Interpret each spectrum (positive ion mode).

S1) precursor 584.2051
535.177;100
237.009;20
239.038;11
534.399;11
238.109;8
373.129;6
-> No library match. Formula candidates: C29H34N3O8S+ 0.13. Retention time: 2860 s.

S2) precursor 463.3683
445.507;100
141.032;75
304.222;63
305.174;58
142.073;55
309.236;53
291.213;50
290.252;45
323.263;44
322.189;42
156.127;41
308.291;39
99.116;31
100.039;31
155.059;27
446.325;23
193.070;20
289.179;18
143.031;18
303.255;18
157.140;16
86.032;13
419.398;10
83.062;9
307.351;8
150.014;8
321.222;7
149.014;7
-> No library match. No formula scored well. Fragments with one fitting formula: 100.039 C4H6NO2+, 99.116 C7H15+. Retention time: 2872 s.

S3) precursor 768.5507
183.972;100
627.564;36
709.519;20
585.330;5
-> Best ion formula, uncertain: C43H79NO8P+. A better scan would help confirm this. Much of the strong signal is not assigned to this ion. Retention time: 3056 s.

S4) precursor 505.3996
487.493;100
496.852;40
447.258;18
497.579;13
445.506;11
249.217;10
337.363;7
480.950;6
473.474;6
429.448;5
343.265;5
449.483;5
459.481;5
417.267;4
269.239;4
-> Likely siloxane background ion. A better scan would help confirm this. Confidence 0.93. Retention time: 3059 s.

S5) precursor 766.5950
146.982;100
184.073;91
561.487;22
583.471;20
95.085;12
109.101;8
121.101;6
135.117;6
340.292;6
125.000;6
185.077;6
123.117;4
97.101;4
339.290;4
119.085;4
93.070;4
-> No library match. No formula scored well. Fragments with one fitting formula: 135.117 C10H15+, 121.101 C9H13+, 109.101 C8H13+, 95.085 C7H11+. Retention time: 3097 s.

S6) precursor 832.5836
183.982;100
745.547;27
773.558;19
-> Best ion formula, uncertain: C48H83NO8P+. A better scan would help confirm this. Much of the strong signal is not assigned to this ion. Retention time: 3105 s.

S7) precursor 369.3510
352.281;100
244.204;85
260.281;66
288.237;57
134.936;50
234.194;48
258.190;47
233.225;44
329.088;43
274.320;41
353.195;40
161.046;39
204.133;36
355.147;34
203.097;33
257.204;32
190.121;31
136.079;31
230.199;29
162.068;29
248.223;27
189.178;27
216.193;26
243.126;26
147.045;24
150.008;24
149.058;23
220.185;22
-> Best ion formula, uncertain: C27H45+. A better scan would help confirm this. Much of the strong signal is not assigned to this ion. Retention time: 3106 s.

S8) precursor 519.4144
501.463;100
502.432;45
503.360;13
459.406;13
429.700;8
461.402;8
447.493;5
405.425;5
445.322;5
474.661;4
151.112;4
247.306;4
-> Best ion formula, uncertain: C31H55N2O4+. A better scan would help confirm this. Much of the strong signal is not assigned to this ion. Retention time: 3120 s.

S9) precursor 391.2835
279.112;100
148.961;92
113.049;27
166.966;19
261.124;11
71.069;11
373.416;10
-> Best ion formula, uncertain: C24H39O4+. A better scan would help confirm this. Much of the strong signal is not assigned to this ion. Retention time: 3197 s.

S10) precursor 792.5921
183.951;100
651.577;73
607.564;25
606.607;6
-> Best ion formula, uncertain: C46H83NO7P+. A better scan would help confirm this. Retention time: 3278 s.

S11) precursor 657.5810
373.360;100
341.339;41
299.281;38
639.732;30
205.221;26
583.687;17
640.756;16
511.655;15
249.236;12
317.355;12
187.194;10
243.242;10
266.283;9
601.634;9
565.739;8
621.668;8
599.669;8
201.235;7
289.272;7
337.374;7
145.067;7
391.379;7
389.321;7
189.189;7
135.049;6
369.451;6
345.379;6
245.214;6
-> Ion formula C43H77O4+; adduct and structure open. A better scan would help confirm this. Retention time: 3285 s.

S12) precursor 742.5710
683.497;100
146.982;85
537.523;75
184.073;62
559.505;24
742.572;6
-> Best ion formula, uncertain: C40H82NNaO7P+. Likely class: Glycerophospholipids. Confidence 0.71. Retention time: 3489 s.
Annotated peaks: 146.982 = C2H5NaO4P+ | 537.523 = C35H69O3+ | 683.497 = C37H73NaO7P+ loss of C3H9N | 742.572 = C40H82NNaO7P+ precursor

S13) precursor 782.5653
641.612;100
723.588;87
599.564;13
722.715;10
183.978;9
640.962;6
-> Ion formula C42H82NNaO8P+; adduct and structure open. A better scan would help confirm this. Retention time: 3491 s.

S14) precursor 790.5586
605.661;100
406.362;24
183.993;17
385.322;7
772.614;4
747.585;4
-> Best ion formula, uncertain: C42H81NO10P+. A better scan would help confirm this. Much of the strong signal is not assigned to this ion. Retention time: 3512 s.

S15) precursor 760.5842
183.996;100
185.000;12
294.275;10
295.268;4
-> Ion formula C42H83NO8P+; adduct and structure open. A better scan would help confirm this. Retention time: 3515 s.

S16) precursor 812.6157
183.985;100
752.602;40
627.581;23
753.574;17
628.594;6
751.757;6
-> Best ion formula, uncertain: C46H87NO8P+. A better scan would help confirm this. Much of the strong signal is not assigned to this ion. Retention time: 3518 s.

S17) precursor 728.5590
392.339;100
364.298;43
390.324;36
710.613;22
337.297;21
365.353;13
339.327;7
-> Best ion formula, uncertain: C41H79NO7P+. Retention time: 3538 s.

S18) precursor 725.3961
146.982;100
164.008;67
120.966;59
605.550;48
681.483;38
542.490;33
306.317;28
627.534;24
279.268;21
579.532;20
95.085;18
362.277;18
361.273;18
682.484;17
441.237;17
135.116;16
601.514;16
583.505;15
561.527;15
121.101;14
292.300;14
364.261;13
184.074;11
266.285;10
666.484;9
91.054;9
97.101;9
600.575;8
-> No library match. No formula scored well. Fragments with one fitting formula: 135.116 C10H15+, 121.101 C9H13+, 97.101 C7H13+, 95.085 C7H11+, 91.054 C7H7+. Retention time: 3572 s.

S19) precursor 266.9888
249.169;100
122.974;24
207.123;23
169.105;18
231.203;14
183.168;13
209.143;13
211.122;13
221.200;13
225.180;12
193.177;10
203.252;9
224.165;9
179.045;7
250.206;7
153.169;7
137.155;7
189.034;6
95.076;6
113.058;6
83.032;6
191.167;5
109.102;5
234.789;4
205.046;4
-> Likely inorganic or metal-containing ion. A better scan would help confirm this. Confidence 0.78. Retention time: 3594 s.

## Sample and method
Sample origin: Homo sapiens
Mass spectrometer: LTQ Orbitrap Velos
Study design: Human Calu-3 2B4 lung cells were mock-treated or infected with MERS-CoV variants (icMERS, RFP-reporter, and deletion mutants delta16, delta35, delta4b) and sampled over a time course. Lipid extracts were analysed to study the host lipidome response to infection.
Run details: method: lipidomics, positive mode; time: 0 hours; material: Calu-3 2B4 cells; treatment: MERS-CoV delta35 mutant infection
Dataset: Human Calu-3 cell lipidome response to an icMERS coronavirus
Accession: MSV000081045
